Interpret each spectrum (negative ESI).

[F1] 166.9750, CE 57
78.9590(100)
C3H4O6P-; most likely C3H5O6P as [M-H]-. No structure assigned. This scan alone may not settle the call. Retention time: 565 s.
Peak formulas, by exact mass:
  78.9590 O3P-
Chance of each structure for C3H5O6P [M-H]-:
  Phosphoenolpyruvate, C=C(OP(=O)(O)O)C(=O)O (0.29)
  Phosphonopyruvate, O=C(O)C(=O)CP(=O)(O)O (0.04)
  something else (0.67)

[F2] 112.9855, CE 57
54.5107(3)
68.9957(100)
C2F3O2-; most likely C2HF3O2 as [M-H]-. No structure assigned. Class: Carboxylic acids and derivatives. This scan alone may not settle the call. Retention time: 565 s.
Peak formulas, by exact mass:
  68.9957 CF3-
Chance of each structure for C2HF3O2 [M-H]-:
  Trifluoroacetic acid, O=C(O)C(F)(F)F (0.47)
  2,2-difluoro-2-hydroxyacetyl fluoride, O=C(F)C(O)(F)F (0.09)
  difluoromethyl carbonofluoridate, O=C(F)OC(F)F (0.04)
  something else (0.40)

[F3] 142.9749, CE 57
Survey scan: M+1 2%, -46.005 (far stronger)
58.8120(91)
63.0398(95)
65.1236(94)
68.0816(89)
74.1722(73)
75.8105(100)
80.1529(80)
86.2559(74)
Best ion formula, uncertain: CH4O6P-. This ion alone may not settle the call. Much of the strong signal is not assigned to this ion. Retention time: 566 s.

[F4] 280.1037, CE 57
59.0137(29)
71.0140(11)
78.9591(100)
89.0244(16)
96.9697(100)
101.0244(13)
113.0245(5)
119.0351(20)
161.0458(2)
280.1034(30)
No formula scored well. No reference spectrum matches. The spectrum may be mixed. Retention time: 567 s.

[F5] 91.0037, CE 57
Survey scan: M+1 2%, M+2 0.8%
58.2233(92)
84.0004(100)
Best ion formula, uncertain: C2H3O4-. This scan alone may not settle the call. Much of the strong signal is not assigned to this ion. Retention time: 569 s.

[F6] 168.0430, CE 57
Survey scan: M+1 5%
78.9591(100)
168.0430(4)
C4H11NO4P-; most likely C4H12NO4P as [M-H]-. No structure assigned. This scan alone may not settle the call. Retention time: 569 s.
Peak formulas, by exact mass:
  78.9591 O3P-
  168.0430 C4H11NO4P- precursor
Chance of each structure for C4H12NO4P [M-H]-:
  Demanyl phosphate, CN(C)CCOP(=O)(O)O (0.10)
  3-aminobutan-2-yl dihydrogen phosphate, CC(N)C(C)OP(=O)(O)O (0.05)
  something else (0.85)

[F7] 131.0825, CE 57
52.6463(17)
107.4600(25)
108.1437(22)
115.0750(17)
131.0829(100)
Best ion formula, uncertain: C5H11N2O2-. This scan alone may not settle the call. Retention time: 569 s.

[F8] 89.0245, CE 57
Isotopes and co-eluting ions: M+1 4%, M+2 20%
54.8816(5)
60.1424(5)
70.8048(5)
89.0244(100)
Best ion formula, uncertain: C3H5O3-. This scan alone may not settle the call. Retention time: 569 s.

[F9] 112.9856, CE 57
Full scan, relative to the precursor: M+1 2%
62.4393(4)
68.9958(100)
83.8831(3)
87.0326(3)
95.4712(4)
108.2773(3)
Tentatively Trifluoroacetic acid, O=C(O)C(F)(F)F (C2HF3O2, [M-H]-). Class: Carboxylic acids and derivatives. Retention time: 570 s.
Peak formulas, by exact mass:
  68.9958 CF3-
Chance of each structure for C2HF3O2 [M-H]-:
  Trifluoroacetic acid, O=C(O)C(F)(F)F (0.56)
  2,2-difluoro-2-hydroxyacetyl fluoride, O=C(F)C(O)(F)F (0.09)
  3,3,4-trifluorodioxetane, FC1OOC1(F)F (0.04)
  something else (0.31)

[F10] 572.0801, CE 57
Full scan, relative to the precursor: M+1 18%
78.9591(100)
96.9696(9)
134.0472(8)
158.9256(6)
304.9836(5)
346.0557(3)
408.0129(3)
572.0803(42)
Tentatively CC1OC(OP(=O)(O)OP(=O)(O)OCC2OC(n3cnc4c(N)ncnc43)C(O)C2O)C(O)C(O)C1O or a related isomer (C16H25N5O14P2, [M-H]-). Retention time: 570 s.
Peak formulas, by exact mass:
  78.9591 O3P-
  96.9696 H2O4P-
  134.0472 C5H4N5-
  572.0803 C16H24N5O14P2- precursor
Chance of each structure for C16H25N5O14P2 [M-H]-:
  CC1OC(OP(=O)(O)OP(=O)(O)OCC2OC(n3cnc4c(N)ncnc43)C(O)C2O)C(O)C(O)C1O (0.28)
  COC1OC(COP(=O)(O)OP(=O)(O)OCC2OC(n3cnc4c(N)ncnc43)C(O)C2O)C(O)C1O (0.08)
  something else (0.64)

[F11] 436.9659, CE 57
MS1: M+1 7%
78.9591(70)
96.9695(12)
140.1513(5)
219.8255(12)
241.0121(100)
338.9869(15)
Reads as inorganic or metal-containing ion. Retention time: 572 s.

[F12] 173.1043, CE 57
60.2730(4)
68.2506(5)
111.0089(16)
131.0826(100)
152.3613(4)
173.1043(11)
Tentatively Arginine, NC(N)=NCCCC(N)C(=O)O (C6H14N4O2, [M-H]-). Class: Carboxylic acids and derivatives. Retention time: 572 s.
Peak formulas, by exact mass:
  131.0826 C5H11N2O2-
  173.1043 C6H13N4O2- precursor
Chance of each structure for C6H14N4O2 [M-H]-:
  Arginine, NC(N)=NCCCC(N)C(=O)O (0.66)
  something else (0.34)

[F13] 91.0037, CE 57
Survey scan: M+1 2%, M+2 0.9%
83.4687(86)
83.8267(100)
Best ion formula, uncertain: C2H3O4-. This scan alone may not settle the call. Much of the strong signal is not assigned to this ion. Retention time: 573 s.

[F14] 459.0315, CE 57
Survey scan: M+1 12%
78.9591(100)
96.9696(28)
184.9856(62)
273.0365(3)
Reads as inorganic or metal-containing ion. Retention time: 573 s.

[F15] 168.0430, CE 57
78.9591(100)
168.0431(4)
C4H11NO4P-; most likely C4H12NO4P as [M-H]-. No structure assigned. Class: Organic phosphoric acids and derivatives. Retention time: 573 s.
Peak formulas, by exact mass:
  78.9591 O3P-
  168.0431 C4H11NO4P- precursor
Chance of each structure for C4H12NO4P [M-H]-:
  Demanyl phosphate, CN(C)CCOP(=O)(O)O (0.46)
  2-(ethylamino)ethyl dihydrogen phosphate, CCNCCOP(=O)(O)O (0.09)
  (2-amino-2-methylpropyl) dihydrogen phosphate, CC(C)(N)COP(=O)(O)O (0.03)
  something else (0.42)

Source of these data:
Source: Homo sapiens; Rickettsia parkeri
Instrument: Thermo Q Exactive HF hybrid Orbitrap
Time: 4 days
Material: A549 cells
Strain: A549
Treatment: Rickettsia parkeri infection
This injection: genotype: Rickettsia parkeri & human
Project: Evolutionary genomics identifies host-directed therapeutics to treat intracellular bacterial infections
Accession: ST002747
